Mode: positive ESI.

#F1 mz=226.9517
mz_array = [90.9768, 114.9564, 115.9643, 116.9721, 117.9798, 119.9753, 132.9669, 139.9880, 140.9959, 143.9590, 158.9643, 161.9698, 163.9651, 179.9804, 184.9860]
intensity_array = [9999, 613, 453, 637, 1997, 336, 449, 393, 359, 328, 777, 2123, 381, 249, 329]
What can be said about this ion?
Likely inorganic or metal-containing ion. Eluted at 380 s.

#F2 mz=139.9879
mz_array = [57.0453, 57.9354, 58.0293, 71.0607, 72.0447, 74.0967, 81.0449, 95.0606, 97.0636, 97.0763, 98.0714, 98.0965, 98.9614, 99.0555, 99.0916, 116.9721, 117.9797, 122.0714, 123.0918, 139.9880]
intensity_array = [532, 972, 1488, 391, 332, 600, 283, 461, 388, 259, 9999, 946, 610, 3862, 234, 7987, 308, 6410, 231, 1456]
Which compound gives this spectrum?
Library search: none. No formula scored well. Eluted at 380 s.

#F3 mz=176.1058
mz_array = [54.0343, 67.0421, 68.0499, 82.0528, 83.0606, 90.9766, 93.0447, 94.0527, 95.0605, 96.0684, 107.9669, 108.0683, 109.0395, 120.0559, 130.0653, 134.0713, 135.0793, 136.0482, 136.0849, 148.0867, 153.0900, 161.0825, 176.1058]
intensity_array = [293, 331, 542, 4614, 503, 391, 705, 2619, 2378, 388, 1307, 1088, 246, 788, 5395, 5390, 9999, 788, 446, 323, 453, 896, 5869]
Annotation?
Best ion formula, uncertain: C9H15NNaO+. This ion alone may not settle the call. Eluted at 381 s.

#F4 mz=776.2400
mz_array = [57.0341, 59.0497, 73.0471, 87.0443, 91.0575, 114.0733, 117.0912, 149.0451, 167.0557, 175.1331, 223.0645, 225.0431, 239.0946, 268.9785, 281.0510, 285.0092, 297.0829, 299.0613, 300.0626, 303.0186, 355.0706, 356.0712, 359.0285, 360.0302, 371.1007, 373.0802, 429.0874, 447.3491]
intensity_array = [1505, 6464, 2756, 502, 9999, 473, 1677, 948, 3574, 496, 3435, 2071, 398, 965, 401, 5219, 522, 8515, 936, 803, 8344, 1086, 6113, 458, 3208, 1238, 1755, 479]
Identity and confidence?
Likely siloxane background ion. Eluted at 382 s.

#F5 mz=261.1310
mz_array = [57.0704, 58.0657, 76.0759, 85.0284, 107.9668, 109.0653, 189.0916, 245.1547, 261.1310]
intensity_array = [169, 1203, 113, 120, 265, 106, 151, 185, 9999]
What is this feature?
The ion is C10H22NaO6+. This ion alone may not settle the call. Eluted at 383 s.

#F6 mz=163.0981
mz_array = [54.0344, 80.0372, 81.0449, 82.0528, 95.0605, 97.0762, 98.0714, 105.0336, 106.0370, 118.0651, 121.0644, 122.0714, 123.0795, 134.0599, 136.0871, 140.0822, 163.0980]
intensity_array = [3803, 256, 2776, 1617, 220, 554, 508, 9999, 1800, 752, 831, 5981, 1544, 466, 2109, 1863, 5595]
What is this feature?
The ion is C8H11N4+. Eluted at 386 s.
Assigned peaks: 54.0344 C3H4N+ loss of C5H7N3; 81.0449 C4H5N2+ loss of C4H6N2; 97.0762 C5H9N2+ loss of C3H2N2; 98.0714 C4H8N3+ loss of C4H3N; 122.0714 C6H8N3+ loss of C2H3N; 123.0795 C6H9N3+•; 136.0871 C7H10N3+ loss of HCN; 163.0980 C8H11N4+ precursor

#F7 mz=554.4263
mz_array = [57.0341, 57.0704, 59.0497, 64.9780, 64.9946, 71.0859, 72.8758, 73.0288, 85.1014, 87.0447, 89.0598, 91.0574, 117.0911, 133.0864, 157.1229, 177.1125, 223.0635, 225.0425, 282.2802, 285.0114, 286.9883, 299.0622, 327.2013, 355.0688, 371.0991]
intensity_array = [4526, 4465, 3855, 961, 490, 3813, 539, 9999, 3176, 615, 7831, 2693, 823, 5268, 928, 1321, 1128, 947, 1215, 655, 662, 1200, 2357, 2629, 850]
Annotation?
Ion C28H60NO9+, likely [M+NH4]+ of C28H56O9; structure open. This scan alone may not settle the call. Eluted at 387 s.
Chance of each structure for C28H56O9 [M+NH4]+: 23% CCCCCCCCCCCCCC(=O)OCCOCCOCCOCCOCCOCCOCCO; 77% none of these
Assigned peaks: 57.0341 C3H5O+; 57.0704 C4H9+; 59.0497 C3H7O+; 71.0859 C5H11+; 73.0288 C3H5O2+; 85.1014 C6H13+; 87.0447 C4H7O2+; 89.0598 C4H9O2+; 117.0911 C6H13O2+; 133.0864 C6H13O3+; 157.1229 C9H17O2+; 177.1125 C8H17O4+; 282.2802 C18H36NO+; 327.2013 C14H31O8+

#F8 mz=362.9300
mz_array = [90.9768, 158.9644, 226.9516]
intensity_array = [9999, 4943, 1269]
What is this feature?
Probably not a sample metabolite as such: salt cluster ion, C2H9O10SNa6+. Eluted at 387 s.

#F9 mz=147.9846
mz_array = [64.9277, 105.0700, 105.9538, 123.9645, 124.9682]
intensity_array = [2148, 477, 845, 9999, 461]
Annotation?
Likely inorganic or metal-containing ion. Eluted at 388 s.

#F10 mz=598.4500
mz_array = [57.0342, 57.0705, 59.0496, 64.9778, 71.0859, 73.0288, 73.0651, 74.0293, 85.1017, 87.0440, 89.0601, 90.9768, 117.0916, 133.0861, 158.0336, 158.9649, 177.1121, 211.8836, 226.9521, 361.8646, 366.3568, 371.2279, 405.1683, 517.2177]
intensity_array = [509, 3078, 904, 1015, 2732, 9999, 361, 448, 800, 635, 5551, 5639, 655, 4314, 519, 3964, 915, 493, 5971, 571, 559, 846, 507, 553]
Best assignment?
Ion C30H64NO10+, likely [M+NH4]+ of C30H60O10; structure open. This scan alone may not settle the call. Eluted at 388 s.
Chance of each structure for C30H60O10 [M+NH4]+: 38% CCCCCCCCCCCCCC(=O)OCCOCCOCCOCCOCCOCCOCCOCCO; 62% none of these
Assigned peaks: 57.0342 C3H5O+; 57.0705 C4H9+; 59.0496 C3H7O+; 71.0859 C5H11+; 73.0288 C3H5O2+; 85.1017 C6H13+; 87.0440 C4H7O2+; 89.0601 C4H9O2+; 117.0916 C6H13O2+; 133.0861 C6H13O3+; 177.1121 C8H17O4+; 371.2279 C16H35O9+

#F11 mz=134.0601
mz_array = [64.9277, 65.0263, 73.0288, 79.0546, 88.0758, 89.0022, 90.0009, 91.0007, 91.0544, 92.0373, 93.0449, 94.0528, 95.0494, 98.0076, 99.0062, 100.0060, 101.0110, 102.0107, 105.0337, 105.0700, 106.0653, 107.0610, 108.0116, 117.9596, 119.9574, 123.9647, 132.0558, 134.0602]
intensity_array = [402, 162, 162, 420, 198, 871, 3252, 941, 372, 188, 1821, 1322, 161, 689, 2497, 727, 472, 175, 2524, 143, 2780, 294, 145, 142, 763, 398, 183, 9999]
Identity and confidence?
Ion C8H8NO+, likely [M+H]+ of C8H7NO; structure open. Eluted at 390 s.

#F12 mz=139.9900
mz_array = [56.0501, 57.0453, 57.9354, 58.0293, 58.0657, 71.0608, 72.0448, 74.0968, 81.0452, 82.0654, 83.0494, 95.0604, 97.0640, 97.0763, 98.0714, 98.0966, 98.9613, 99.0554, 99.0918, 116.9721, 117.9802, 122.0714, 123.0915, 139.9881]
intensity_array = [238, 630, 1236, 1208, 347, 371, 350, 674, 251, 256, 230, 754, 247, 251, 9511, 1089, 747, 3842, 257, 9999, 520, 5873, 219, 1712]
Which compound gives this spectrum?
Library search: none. No formula scored well. Eluted at 392 s.

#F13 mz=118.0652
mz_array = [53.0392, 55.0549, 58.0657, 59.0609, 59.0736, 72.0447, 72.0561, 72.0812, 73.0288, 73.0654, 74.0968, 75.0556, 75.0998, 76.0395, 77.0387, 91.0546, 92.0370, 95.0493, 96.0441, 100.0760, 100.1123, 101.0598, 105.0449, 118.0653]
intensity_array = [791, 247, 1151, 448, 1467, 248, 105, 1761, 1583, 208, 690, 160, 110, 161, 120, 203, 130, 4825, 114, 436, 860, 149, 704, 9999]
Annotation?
The ion is C8H8N+. Eluted at 392 s.

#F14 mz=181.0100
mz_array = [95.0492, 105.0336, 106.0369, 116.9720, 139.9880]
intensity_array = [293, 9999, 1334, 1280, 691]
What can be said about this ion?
Likely inorganic or metal-containing ion. This scan alone may not settle the call. Eluted at 392 s.

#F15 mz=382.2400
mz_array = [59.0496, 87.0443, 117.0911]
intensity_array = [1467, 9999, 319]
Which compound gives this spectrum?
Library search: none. No formula scored well. Fragments with one fitting formula: 87.0443 C4H7O2+, 59.0496 C3H7O+. Eluted at 392 s.

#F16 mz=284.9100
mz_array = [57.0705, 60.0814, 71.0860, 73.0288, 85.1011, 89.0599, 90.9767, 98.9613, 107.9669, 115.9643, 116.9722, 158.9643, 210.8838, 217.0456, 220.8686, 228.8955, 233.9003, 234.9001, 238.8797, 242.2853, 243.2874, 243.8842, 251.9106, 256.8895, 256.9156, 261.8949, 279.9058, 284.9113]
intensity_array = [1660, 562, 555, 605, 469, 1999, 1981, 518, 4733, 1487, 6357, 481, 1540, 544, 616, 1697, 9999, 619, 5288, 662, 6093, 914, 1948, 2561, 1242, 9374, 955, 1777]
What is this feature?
Likely inorganic or metal-containing ion. Eluted at 392 s.

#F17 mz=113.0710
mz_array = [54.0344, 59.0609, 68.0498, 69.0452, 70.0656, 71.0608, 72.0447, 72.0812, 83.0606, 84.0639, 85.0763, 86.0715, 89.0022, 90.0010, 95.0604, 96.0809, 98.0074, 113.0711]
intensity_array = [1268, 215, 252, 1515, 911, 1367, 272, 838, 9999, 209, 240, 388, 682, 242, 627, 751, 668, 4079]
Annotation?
Ion C5H9N2O+, likely [M+H]+ of C5H8N2O; structure open. Eluted at 393 s.
Assigned peaks: 54.0344 C3H4N+ loss of C2H5NO; 69.0452 C3H5N2+ loss of C2H4O; 70.0656 C4H8N+ loss of HNCO; 71.0608 C3H7N2+ loss of C2H2O; 83.0606 C4H7N2+ loss of CH2O; 95.0604 C5H7N2+ loss of H2O; 113.0711 C5H9N2O+ precursor

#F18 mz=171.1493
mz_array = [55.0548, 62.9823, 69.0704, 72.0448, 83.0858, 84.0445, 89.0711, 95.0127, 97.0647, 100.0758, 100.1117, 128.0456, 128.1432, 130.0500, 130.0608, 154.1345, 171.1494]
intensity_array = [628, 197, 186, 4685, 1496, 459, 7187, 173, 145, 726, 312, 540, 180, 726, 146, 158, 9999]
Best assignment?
[M+H]+ of C9H18N2O; a weak lead is 3-Cyclohexyl-1,1-dimethylurea, CN(C)C(=O)NC1CCCCC1 or something close to it. Eluted at 394 s.
Chance of each structure for C9H18N2O [M+H]+: 45% 3-Cyclohexyl-1,1-dimethylurea, CN(C)C(=O)NC1CCCCC1; 55% none of these
Assigned peaks: 55.0548 C4H7+ loss of C5H12N2O; 72.0448 C3H6NO+ loss of C6H13N; 83.0858 C6H11+ loss of C3H8N2O; 84.0445 C4H6NO+ loss of C5H13N; 89.0711 C3H9N2O+ loss of C6H10; 100.0758 C5H10NO+ loss of C4H9N; 100.1117 C6H14N+ loss of C3H5NO; 171.1494 C9H19N2O+ precursor

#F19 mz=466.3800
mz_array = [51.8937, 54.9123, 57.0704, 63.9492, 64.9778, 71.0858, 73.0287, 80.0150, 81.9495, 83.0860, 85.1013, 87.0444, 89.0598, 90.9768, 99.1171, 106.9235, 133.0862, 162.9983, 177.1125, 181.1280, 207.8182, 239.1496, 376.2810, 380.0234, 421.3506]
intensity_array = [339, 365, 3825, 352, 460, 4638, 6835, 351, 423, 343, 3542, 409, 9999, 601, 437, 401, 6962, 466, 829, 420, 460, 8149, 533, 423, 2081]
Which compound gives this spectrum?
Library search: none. No formula scored well. Fragments with one fitting formula: 133.0862 C6H13O3+, 89.0598 C4H9O2+, 85.1013 C6H13+, 73.0287 C3H5O2+, 71.0858 C5H11+, 57.0704 C4H9+. Eluted at 397 s.

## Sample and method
Organism or sample type: Homo sapiens
Mass spectrometer: Q Exactive
Sample metadata: clinical group: healthy; material: urine; method: C18 positive ESI, Q Exactive; extract: methanol
Study: Amerindians UrbanizationGradient
Accession: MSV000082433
